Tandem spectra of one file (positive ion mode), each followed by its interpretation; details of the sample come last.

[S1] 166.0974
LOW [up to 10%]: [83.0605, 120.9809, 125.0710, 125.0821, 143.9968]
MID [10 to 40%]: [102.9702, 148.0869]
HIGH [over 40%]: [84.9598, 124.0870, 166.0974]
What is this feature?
Best ion formula, uncertain: C8H12N3O+. Eluted at 4.8 min.

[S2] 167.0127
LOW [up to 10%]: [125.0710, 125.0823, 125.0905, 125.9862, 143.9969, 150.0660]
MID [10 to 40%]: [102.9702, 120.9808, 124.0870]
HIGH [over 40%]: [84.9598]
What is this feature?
Likely calcium adduct ion: CaC5H7N2O2+. Eluted at 4.8 min.

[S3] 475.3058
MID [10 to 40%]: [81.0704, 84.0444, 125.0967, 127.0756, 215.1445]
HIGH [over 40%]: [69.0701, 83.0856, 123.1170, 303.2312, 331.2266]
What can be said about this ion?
Best ion formula, uncertain: C28H43O6+. Eluted at 4.9 min.
Peak formulas, by exact mass: 69.0701: C5H9+ | 81.0704: C6H9+ | 83.0856: C6H11+ | 123.1170: C9H15+ | 125.0967: C8H13O+ | 127.0756: C7H11O2+ | 303.2312: C20H31O2+ | 331.2266: C21H31O3+

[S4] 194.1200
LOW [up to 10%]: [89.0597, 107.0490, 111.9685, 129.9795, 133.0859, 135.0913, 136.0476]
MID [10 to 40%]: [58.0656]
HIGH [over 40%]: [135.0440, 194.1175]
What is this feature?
Likely formula C11H15NO2 ([M+H]+, ion C11H16NO2+). Eluted at 4.9 min.
Chance of each structure for C11H15NO2 [M+H]+: Butyl 4-aminobenzoate, CCCCOC(=O)c1ccc(N)cc1, p=0.20 | pentyl pyridine-4-carboxylate, CCCCCOC(=O)c1ccncc1, p=0.04 | other, p=0.76
Peak formulas, by exact mass: 58.0656: C3H8N+ | 107.0490: C7H7O+ (loss of C4H9NO) | 135.0440: C8H7O2+ (loss of C3H9N) | 194.1175: precursor

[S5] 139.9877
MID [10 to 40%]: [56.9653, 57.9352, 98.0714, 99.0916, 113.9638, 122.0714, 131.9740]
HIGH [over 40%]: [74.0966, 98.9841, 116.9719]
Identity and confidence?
Likely inorganic or metal-containing ion. Eluted at 4.9 min.

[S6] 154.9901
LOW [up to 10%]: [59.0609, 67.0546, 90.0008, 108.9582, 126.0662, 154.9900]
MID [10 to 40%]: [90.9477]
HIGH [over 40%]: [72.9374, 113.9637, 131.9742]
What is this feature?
Likely inorganic or metal-containing ion. Eluted at 4.9 min.

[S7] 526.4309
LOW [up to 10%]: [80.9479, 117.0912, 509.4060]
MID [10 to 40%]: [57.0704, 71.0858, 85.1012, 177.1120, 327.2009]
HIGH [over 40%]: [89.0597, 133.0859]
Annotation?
Tentatively CCCCCCCCCCCCCOCCOCCOCCOCCOCCOCCOCCO or a related isomer (C27H56O8, [M+NH4]+). Eluted at 5.0 min.
Chance of each structure for C27H56O8 [M+NH4]+: CCCCCCCCCCCCCOCCOCCOCCOCCOCCOCCOCCO, p=0.70 | CC(C)CCCCCCCCCCOCCOCCOCCOCCOCCOCCOCCO, p=0.04 | other, p=0.26
Peak formulas, by exact mass: 57.0704: C4H9+ | 71.0858: C5H11+ | 85.1012: C6H13+ | 117.0912: C6H13O2+ | 327.2009: C14H31O8+ | 509.4060: C27H57O8+ (loss of NH3)

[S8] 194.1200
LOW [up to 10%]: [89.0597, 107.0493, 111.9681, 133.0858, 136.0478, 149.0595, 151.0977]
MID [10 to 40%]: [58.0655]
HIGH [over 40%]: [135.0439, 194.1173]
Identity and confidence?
Likely formula C11H15NO2 ([M+H]+, ion C11H16NO2+). Eluted at 5.1 min.
Chance of each structure for C11H15NO2 [M+H]+: Butyl 4-aminobenzoate, CCCCOC(=O)c1ccc(N)cc1, p=0.20 | pentyl pyridine-4-carboxylate, CCCCCOC(=O)c1ccncc1, p=0.04 | other, p=0.76
Peak formulas, by exact mass: 58.0655: C3H8N+ | 107.0493: C7H7O+ (loss of C4H9NO) | 135.0439: C8H7O2+ (loss of C3H9N) | 194.1173: precursor

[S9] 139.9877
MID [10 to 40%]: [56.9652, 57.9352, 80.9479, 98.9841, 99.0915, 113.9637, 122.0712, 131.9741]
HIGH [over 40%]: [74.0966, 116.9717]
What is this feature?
Likely inorganic or metal-containing ion. A better scan would help confirm this. Eluted at 5.1 min.

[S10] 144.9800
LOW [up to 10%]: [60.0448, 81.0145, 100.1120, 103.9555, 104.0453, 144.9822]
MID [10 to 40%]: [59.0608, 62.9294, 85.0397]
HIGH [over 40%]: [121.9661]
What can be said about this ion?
Likely inorganic or metal-containing ion. A better scan would help confirm this. Eluted at 5.1 min.

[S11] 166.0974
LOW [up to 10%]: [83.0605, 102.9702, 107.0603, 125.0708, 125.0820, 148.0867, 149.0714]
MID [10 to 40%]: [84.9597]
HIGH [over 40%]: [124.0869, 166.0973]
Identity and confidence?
Likely formula C8H11N3O ([M+H]+, ion C8H12N3O+). Eluted at 5.1 min.
Chance of each structure for C8H11N3O [M+H]+: N-(2,4-diaminophenyl)acetamide, CC(=O)Nc1ccc(N)cc1N, p=0.08 | CC(=O)Nc1cnc(C)nc1C (in silico), p=0.05 | N-(2,5-dimethylpyrimidin-4-yl)acetamide, CC(=O)Nc1nc(C)ncc1C (in silico), p=0.03 | other, p=0.84
Peak formulas, by exact mass: 83.0605: C4H7N2+ (loss of C4H5NO) | 107.0603: C6H7N2+ (loss of C2H5NO) | 124.0869: C6H10N3+ (loss of C2H2O) | 125.0708: C6H9N2O+ (loss of C2H3N) | 148.0867: C8H10N3+ (loss of H2O) | 166.0973: precursor

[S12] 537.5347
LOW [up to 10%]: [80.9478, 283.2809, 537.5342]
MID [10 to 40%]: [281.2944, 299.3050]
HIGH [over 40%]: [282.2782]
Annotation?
Tentatively N-[2-(hexadecanoylamino)ethyl]hexadecanamide, CCCCCCCCCCCCCCCC(=O)NCCNC(=O)CCCCCCCCCCCCCCC or a related isomer (C34H68N2O2, [M+H]+). Class: Fatty Acyls. Eluted at 5.1 min.
Chance of each structure for C34H68N2O2 [M+H]+: N-[2-(hexadecanoylamino)ethyl]hexadecanamide, CCCCCCCCCCCCCCCC(=O)NCCNC(=O)CCCCCCCCCCCCCCC, p=0.68 | other, p=0.32
Peak formulas, by exact mass: 281.2944: C18H37N2+ | 282.2782: C18H36NO+ | 299.3050: C18H39N2O+ | 537.5342: precursor

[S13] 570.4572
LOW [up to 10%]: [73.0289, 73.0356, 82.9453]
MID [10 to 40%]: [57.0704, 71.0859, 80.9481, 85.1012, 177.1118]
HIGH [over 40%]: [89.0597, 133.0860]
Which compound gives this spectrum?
Tentatively CCCCCCCCCCCCCOCCOCCOCCOCCOCCOCCOCCOCCO or a related isomer (C29H60O9, [M+NH4]+). Eluted at 5.2 min.
Chance of each structure for C29H60O9 [M+NH4]+: CCCCCCCCCCCCCOCCOCCOCCOCCOCCOCCOCCOCCO, p=0.54 | CC(C)CCCCCCCCCCOCCOCCOCCOCCOCCOCCOCCOCCO, p=0.05 | CCCCCCCCCCCC(C)OCCOCCOCCOCCOCCOCCOCCOCCO, p=0.04 | other, p=0.37
Peak formulas, by exact mass: 57.0704: C4H9+ | 71.0859: C5H11+ | 73.0289: C3H5O2+ | 85.1012: C6H13+ | 89.0597: C4H9O2+ | 133.0860: C6H13O3+ | 177.1118: C8H17O4+

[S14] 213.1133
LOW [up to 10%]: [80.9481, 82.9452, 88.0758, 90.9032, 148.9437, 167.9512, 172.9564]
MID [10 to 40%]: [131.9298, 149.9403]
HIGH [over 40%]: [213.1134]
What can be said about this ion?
Likely inorganic or metal-containing ion. Eluted at 5.2 min.

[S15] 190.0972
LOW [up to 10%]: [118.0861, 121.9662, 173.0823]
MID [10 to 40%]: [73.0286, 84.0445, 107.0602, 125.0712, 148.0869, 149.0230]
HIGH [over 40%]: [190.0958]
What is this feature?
Neutral losses: C2H2O to 148.0869. Fragments with one fitting formula: 125.0712 C6H9N2O+, 107.0602 C6H7N2+, 84.0445 C4H6NO+. Formula: undetermined. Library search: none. Eluted at 5.2 min.

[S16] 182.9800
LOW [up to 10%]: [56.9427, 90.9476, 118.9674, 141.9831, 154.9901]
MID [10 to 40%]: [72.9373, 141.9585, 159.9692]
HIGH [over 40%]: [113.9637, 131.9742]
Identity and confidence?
Likely inorganic or metal-containing ion. Eluted at 5.2 min.

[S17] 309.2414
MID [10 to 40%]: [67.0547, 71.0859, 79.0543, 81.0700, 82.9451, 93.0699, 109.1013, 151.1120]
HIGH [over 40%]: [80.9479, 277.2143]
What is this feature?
Ion formula C19H33O3+; adduct and structure open. Class: Fatty Acyls. Eluted at 5.3 min.
Peak formulas, by exact mass: 67.0547: C5H7+ | 71.0859: C5H11+ | 79.0543: C6H7+ | 81.0700: C6H9+ | 93.0699: C7H9+ | 109.1013: C8H13+ | 151.1120: C10H15O+

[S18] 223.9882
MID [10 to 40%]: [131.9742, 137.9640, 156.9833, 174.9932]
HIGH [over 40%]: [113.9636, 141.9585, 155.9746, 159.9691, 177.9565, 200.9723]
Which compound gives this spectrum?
Likely inorganic or metal-containing ion. Eluted at 5.3 min.

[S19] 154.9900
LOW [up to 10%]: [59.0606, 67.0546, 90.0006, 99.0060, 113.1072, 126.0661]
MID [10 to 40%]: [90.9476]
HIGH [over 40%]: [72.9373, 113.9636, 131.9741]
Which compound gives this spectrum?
Likely inorganic or metal-containing ion. Eluted at 5.3 min.

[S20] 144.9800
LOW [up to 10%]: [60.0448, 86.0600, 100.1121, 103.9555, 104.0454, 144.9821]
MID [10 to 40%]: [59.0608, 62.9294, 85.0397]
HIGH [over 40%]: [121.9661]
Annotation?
Likely inorganic or metal-containing ion. A better scan would help confirm this. Eluted at 5.3 min.

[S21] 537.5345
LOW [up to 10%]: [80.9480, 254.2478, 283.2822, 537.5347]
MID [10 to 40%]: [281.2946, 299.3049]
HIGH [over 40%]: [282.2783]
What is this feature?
Tentatively N-[2-(hexadecanoylamino)ethyl]hexadecanamide, CCCCCCCCCCCCCCCC(=O)NCCNC(=O)CCCCCCCCCCCCCCC or a related isomer (C34H68N2O2, [M+H]+). Eluted at 5.3 min.
Chance of each structure for C34H68N2O2 [M+H]+: N-[2-(hexadecanoylamino)ethyl]hexadecanamide, CCCCCCCCCCCCCCCC(=O)NCCNC(=O)CCCCCCCCCCCCCCC, p=0.68 | other, p=0.32
Peak formulas, by exact mass: 281.2946: C18H37N2+ | 282.2783: C18H36NO+ | 299.3049: C18H39N2O+ | 537.5347: precursor

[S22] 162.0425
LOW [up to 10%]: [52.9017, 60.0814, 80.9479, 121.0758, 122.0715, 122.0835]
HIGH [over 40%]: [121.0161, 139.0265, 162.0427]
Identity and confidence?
Likely calcium adduct ion: CaC2H10N4O2+. Eluted at 5.4 min.

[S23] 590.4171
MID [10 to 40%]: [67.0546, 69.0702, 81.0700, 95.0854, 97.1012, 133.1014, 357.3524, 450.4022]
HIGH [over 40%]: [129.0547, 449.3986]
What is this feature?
Best ion formula, uncertain: C31H61NO7P+. Eluted at 5.4 min.
Peak formulas, by exact mass: 67.0546: C5H7+ | 69.0702: C5H9+ | 81.0700: C6H9+ | 95.0854: C7H11+ | 97.1012: C7H13+ | 129.0547: C6H9O3+ | 133.1014: C10H13+ | 357.3524: C26H45+ | 449.3986: C29H53O3+

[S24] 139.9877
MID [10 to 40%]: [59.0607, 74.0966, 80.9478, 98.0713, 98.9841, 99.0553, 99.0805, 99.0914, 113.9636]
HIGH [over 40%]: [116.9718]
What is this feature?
Likely nickel adduct ion: NiC4H6N2+. Eluted at 5.4 min.

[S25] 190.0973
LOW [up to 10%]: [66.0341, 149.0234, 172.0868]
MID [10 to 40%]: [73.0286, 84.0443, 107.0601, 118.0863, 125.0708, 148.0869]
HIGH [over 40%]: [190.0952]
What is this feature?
Neutral losses: H2O to 172.0868, C2H2O to 148.0869. Fragments with one fitting formula: 107.0601 C6H7N2+, 84.0443 C4H6NO+, 66.0341 C4H4N+. Formula: undetermined. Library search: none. Eluted at 5.4 min.

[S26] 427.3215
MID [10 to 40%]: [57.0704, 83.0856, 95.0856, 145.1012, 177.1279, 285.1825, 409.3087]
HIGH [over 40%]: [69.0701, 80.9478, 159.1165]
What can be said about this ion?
Ion formula C28H43O3+; adduct and structure open. A better scan would help confirm this. Eluted at 5.4 min.
Peak formulas, by exact mass: 57.0704: C4H9+ | 69.0701: C5H9+ | 83.0856: C6H11+ | 95.0856: C7H11+ | 145.1012: C11H13+ | 159.1165: C12H15+ | 177.1279: C12H17O+ | 409.3087: C28H41O2+ (loss of H2O)

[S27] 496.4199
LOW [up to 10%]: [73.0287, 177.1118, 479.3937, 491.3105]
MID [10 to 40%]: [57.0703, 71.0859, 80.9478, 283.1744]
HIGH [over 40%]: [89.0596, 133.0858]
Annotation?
Tentatively 3,6,9,12,15,18-Hexaoxadotriacontan-1-ol, CCCCCCCCCCCCCCOCCOCCOCCOCCOCCOCCO or a related isomer (C26H54O7, [M+NH4]+). Class: Organooxygen compounds. Eluted at 5.4 min.
Chance of each structure for C26H54O7 [M+NH4]+: 3,6,9,12,15,18-Hexaoxadotriacontan-1-ol, CCCCCCCCCCCCCCOCCOCCOCCOCCOCCOCCO, p=0.58 | other, p=0.42
Peak formulas, by exact mass: 57.0703: C4H9+ | 71.0859: C5H11+ | 73.0287: C3H5O2+ | 283.1744: C12H27O7+ | 479.3937: C26H55O7+ (loss of NH3)

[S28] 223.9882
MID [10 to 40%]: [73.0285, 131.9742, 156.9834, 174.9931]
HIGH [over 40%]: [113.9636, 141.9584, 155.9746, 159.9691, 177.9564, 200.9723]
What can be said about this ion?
Likely inorganic or metal-containing ion. Eluted at 5.4 min.

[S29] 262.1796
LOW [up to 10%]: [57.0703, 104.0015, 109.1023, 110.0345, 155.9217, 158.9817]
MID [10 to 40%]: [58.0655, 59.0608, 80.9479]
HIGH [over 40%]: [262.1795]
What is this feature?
Best ion formula, uncertain: C16H24NO2+. A better scan would help confirm this. Eluted at 5.5 min.

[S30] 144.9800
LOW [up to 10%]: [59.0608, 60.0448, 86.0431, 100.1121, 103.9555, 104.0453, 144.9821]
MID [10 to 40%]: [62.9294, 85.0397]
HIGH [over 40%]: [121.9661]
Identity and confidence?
Likely inorganic or metal-containing ion. A better scan would help confirm this. Eluted at 5.5 min.

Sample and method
Source given for the study: environmental samples
Instrument: Q Exactive
Preparation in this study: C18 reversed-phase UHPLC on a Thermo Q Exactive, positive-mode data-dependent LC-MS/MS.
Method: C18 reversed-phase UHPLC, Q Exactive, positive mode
Dataset: EMP 500 Metabolomics
Tags: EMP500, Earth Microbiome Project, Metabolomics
